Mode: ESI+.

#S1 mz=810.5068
peak(117.0698, 0.04) / peak(119.0855, 0.04) (C9H11+) /
peak(131.0850, 0.06) (C10H11+) / peak(133.1010, 0.04) /
peak(145.1011, 0.03) / peak(184.0736, 0.47) (C5H15NO4P+) /
peak(201.1643, 0.04) (C15H21+) / peak(354.2789, 0.05) /
peak(359.2592, 0.03) / peak(385.2742, 0.23) /
peak(386.2769, 0.07) / peak(669.4872, 1.00) /
peak(670.4910, 0.52) / peak(671.4930, 0.13)
-> Composition C47H73NO8P+; not identified further. Class: Glycerophospholipids. It comes off at 586 s.

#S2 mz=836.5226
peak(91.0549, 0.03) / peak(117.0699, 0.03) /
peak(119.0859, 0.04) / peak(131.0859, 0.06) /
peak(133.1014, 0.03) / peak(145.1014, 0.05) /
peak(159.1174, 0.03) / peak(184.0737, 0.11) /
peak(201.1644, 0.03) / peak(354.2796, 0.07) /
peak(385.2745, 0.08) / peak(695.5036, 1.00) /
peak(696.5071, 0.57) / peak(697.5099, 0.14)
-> Composition C49H75NO8P+; not identified further. It comes off at 598 s.

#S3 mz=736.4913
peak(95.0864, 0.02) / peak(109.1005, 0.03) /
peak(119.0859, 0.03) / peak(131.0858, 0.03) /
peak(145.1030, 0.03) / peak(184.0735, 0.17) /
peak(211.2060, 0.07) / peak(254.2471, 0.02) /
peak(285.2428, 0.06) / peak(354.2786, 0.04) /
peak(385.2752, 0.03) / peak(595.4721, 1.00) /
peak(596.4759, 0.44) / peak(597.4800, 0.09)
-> Composition C41H71NO8P+; not identified further. It comes off at 603 s.

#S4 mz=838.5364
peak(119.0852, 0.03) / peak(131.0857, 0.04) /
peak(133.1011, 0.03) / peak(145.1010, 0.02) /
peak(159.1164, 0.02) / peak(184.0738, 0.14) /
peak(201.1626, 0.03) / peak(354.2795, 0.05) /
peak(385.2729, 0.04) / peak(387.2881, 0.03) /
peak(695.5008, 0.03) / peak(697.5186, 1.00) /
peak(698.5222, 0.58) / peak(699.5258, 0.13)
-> Composition C49H77NO8P+; not identified further. It comes off at 609 s.

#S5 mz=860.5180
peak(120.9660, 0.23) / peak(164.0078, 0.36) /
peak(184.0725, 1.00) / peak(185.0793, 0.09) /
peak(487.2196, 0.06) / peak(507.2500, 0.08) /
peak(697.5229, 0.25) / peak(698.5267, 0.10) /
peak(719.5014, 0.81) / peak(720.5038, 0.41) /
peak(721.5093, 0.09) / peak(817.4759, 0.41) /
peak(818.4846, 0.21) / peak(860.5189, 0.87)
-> Best ion formula, uncertain: C49H76NNaO8P+. It comes off at 610 s.

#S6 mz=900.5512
peak(86.0968, 0.10) (C5H12N+) / peak(146.9821, 0.38) (C2H5NaO4P+) /
peak(184.0719, 0.13) / peak(695.5045, 0.11) /
peak(696.5010, 0.06) / peak(717.4848, 1.00) /
peak(718.4882, 0.52) / peak(719.4906, 0.15) /
peak(841.4761, 0.67) / peak(842.4826, 0.31) /
peak(843.4832, 0.08) / peak(897.7530, 0.29) /
peak(898.7523, 0.18) / peak(900.5506, 0.90) (C52H80NNaO8P+ (precursor))
-> Likely the lipid PC 44:12 (C52H80NO8P, [M+Na]+). It comes off at 613 s.

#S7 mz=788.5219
peak(95.0864, 0.02) / peak(131.0872, 0.02) /
peak(133.1010, 0.02) / peak(145.1011, 0.03) /
peak(184.0738, 0.68) (C5H15NO4P+) / peak(185.0770, 0.04) /
peak(263.2355, 0.04) / peak(306.2814, 0.02) /
peak(337.2737, 0.05) (C21H37O3+) / peak(354.2805, 0.05) (C24H36NO+) /
peak(385.2749, 0.03) / peak(647.5031, 1.00) /
peak(648.5075, 0.52) / peak(649.5098, 0.12)
-> Composition C45H75NO8P+; not identified further. Class: Glycerophospholipids. It comes off at 614 s.

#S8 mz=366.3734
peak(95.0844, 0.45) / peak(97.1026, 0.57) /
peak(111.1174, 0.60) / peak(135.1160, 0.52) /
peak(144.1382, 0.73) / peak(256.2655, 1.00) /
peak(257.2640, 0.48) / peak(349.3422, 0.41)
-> Best ion formula, uncertain: C24H48NO+. It comes off at 619 s.

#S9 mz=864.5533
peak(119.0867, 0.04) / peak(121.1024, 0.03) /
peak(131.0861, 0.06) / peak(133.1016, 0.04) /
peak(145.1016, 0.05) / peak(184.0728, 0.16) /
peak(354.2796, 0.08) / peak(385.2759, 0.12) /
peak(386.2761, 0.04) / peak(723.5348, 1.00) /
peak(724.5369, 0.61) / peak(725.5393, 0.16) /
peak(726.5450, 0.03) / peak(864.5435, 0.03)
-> Composition C51H79NO8P+; not identified further. It comes off at 621 s.

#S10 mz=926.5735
peak(152.0706, 0.03) / peak(188.0916, 0.07) (C8H14NO4+) /
peak(206.1031, 0.03) / peak(220.0358, 0.07) /
peak(268.0592, 0.03) / peak(286.0681, 0.03) /
peak(304.0802, 0.05) (C8H19NO9P+) / peak(623.5039, 1.00) /
peak(624.5074, 0.48) / peak(625.5128, 0.13) /
peak(842.5325, 0.07) / peak(843.5342, 0.04) /
peak(890.5566, 0.04) / peak(926.5778, 0.04) (C49H85NO13P+ (precursor))
-> [M+H]+ of C49H84NO13P; a weak lead is CCC=CCC=CCC=CCC=CCC=CCC=CCCC(=O)OC(COC(=O)CCCCCCCCCCCCCCC)COP(=O)(O)OCCNCC1(O)OCC(O)C(O)C1O or something close to it. Class: Glycerophospholipids. It comes off at 621 s.
Ranked candidates for C49H84NO13P [M+H]+: CCC=CCC=CCC=CCC=CCC=CCC=CCCC(=O)OC(COC(=O)CCCCCCCCCCCCCCC)COP(=O)(O)OCCNCC1(O)OCC(O)C(O)C1O 0.57 | other 0.43

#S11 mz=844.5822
peak(157.1083, 0.02) / peak(184.0746, 0.25) /
peak(577.5233, 0.03) / peak(699.5347, 0.05) /
peak(700.5416, 0.08) (C41H76NNaO4P+) / peak(701.5327, 0.04) /
peak(815.0338, 0.02) / peak(844.5804, 1.00) (C47H84NNaO8P+ (precursor))
-> Best ion formula, uncertain: C47H84NNaO8P+. Class: Glycerophospholipids. This ion alone may not settle the call. It comes off at 636 s.

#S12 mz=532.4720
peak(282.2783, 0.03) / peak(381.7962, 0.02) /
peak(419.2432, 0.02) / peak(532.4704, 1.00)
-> Composition C32H63NNaO3+; not identified further. This ion alone may not settle the call. It comes off at 648 s.

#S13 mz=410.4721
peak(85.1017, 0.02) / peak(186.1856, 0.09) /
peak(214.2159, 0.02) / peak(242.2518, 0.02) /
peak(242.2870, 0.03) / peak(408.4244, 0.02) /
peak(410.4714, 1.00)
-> Best ion formula, uncertain: C28H60N+. This scan alone may not settle the call. It comes off at 667 s.

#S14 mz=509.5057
peak(226.2159, 0.08) / peak(253.2634, 0.14) /
peak(254.2479, 1.00) (C16H32NO+) / peak(255.2493, 0.16) /
peak(271.2760, 0.20) (C16H35N2O+) / peak(272.2805, 0.04) /
peak(281.2931, 0.17) / peak(282.2794, 1.00) (C18H36NO+) /
peak(283.2826, 0.18) / peak(299.3058, 0.20) (C18H39N2O+) /
peak(310.3074, 0.04) / peak(311.3178, 0.04) /
peak(507.3087, 0.04) / peak(509.5101, 0.04) (C32H65N2O2+ (precursor))
-> [M+H]+ of C32H64N2O2; a weak lead is N-[2-(tetradecanoylamino)ethyl]hexadecanamide, CCCCCCCCCCCCCCCC(=O)NCCNC(=O)CCCCCCCCCCCCC or something close to it. Class: Fatty Acyls. It comes off at 670 s.
Ranked candidates for C32H64N2O2 [M+H]+: N-[2-(tetradecanoylamino)ethyl]hexadecanamide, CCCCCCCCCCCCCCCC(=O)NCCNC(=O)CCCCCCCCCCCCC 0.50 | other 0.50

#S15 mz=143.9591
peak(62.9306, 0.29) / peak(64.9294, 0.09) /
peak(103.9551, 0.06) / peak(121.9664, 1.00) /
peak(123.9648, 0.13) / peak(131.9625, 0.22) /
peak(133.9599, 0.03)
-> Likely inorganic or metal-containing ion. It comes off at 677 s.

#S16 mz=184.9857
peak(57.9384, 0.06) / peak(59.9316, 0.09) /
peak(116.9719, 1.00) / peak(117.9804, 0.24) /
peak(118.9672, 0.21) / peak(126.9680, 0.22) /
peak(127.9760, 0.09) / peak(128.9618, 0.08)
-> Likely inorganic or metal-containing ion. It comes off at 678 s.

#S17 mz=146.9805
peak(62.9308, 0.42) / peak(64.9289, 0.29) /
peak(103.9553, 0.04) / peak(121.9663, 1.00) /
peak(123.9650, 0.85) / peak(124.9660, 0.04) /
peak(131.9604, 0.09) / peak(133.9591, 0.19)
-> Likely inorganic or metal-containing ion. It comes off at 698 s.

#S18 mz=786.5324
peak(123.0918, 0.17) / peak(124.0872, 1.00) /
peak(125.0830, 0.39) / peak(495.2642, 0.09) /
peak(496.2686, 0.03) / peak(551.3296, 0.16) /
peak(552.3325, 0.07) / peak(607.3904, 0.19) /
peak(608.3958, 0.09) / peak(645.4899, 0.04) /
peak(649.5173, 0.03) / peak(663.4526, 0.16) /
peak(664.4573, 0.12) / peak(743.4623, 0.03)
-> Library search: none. Formula: undetermined. Fragments with one fitting formula: 124.0872 C6H10N3+, 123.0918 C7H11N2+. It comes off at 708 s.

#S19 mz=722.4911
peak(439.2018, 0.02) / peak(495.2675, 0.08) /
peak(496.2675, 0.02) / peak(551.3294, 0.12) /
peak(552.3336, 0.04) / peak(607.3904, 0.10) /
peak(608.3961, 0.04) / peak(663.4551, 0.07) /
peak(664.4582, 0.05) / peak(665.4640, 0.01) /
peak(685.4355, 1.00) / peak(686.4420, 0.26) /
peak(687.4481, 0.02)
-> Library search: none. Formula: undetermined. It comes off at 711 s.

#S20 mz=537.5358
peak(281.2972, 0.17) (C18H37N2+) / peak(282.2800, 1.00) (C18H36NO+) /
peak(283.2836, 0.19) / peak(284.2839, 0.01) /
peak(299.3072, 0.22) (C18H39N2O+) / peak(300.3105, 0.06) /
peak(310.3115, 0.01) / peak(535.3268, 0.05) /
peak(537.5378, 0.05) (C34H69N2O2+ (precursor))
-> [M+H]+ of C34H68N2O2; a weak lead is N-[2-(hexadecanoylamino)ethyl]hexadecanamide, CCCCCCCCCCCCCCCC(=O)NCCNC(=O)CCCCCCCCCCCCCCC or something close to it. Class: Fatty Acyls. It comes off at 718 s.
Ranked candidates for C34H68N2O2 [M+H]+: N-[2-(hexadecanoylamino)ethyl]hexadecanamide, CCCCCCCCCCCCCCCC(=O)NCCNC(=O)CCCCCCCCCCCCCCC 0.68 | other 0.32

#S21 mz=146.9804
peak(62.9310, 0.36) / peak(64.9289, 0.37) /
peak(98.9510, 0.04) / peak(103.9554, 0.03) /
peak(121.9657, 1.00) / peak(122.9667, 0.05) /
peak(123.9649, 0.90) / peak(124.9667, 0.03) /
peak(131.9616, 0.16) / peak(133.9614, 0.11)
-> Likely inorganic or metal-containing ion. It comes off at 730 s.

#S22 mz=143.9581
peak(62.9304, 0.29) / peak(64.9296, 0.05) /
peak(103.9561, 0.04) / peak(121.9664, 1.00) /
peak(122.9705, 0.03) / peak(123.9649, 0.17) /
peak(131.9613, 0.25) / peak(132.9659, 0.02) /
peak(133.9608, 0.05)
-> Likely inorganic or metal-containing ion. It comes off at 731 s.

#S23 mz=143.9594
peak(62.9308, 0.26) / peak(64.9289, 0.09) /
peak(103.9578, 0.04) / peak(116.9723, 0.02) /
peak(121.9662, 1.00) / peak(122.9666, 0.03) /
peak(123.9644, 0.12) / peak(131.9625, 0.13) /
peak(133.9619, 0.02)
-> Likely inorganic or metal-containing ion. It comes off at 756 s.

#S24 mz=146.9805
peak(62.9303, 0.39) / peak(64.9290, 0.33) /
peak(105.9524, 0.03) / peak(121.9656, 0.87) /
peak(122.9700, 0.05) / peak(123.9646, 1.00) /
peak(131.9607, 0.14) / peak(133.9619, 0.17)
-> Likely inorganic or metal-containing ion. It comes off at 763 s.

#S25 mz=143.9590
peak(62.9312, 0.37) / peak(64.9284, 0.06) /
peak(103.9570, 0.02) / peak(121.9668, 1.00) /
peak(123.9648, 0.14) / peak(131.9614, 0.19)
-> Likely inorganic or metal-containing ion. It comes off at 780 s.

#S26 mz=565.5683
peak(281.2980, 0.19) / peak(282.2802, 1.00) (C18H36NO+) /
peak(283.2841, 0.22) / peak(284.2833, 0.03) /
peak(299.3067, 0.25) (C18H39N2O+) / peak(300.3078, 0.05) /
peak(309.3300, 0.13) / peak(310.3120, 0.98) (C20H40NO+) /
peak(311.3148, 0.25) / peak(327.3374, 0.27) (C20H43N2O+) /
peak(328.3408, 0.10) / peak(562.3339, 0.04) /
peak(563.3770, 0.05) / peak(565.5704, 0.09) (C36H73N2O2+ (precursor))
-> [M+H]+ of C36H72N2O2; a weak lead is N-[2-(hexadecanoylamino)ethyl]octadecanamide, CCCCCCCCCCCCCCCCCC(=O)NCCNC(=O)CCCCCCCCCCCCCCC or something close to it. Class: Fatty Acyls. It comes off at 785 s.
Ranked candidates for C36H72N2O2 [M+H]+: N-[2-(hexadecanoylamino)ethyl]octadecanamide, CCCCCCCCCCCCCCCCCC(=O)NCCNC(=O)CCCCCCCCCCCCCCC 0.63 | other 0.37

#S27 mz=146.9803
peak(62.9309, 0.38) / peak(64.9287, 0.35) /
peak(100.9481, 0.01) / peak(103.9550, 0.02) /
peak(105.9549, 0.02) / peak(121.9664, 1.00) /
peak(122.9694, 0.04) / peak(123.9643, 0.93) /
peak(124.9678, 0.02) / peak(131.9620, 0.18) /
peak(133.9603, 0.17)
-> Likely inorganic or metal-containing ion. It comes off at 788 s.

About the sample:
Source given for the study: food metagenome
Acquired on: maXis
Method: dilution 5x
Material: small trout 14
Title: GFOP - subsets - Qemistree
MassIVE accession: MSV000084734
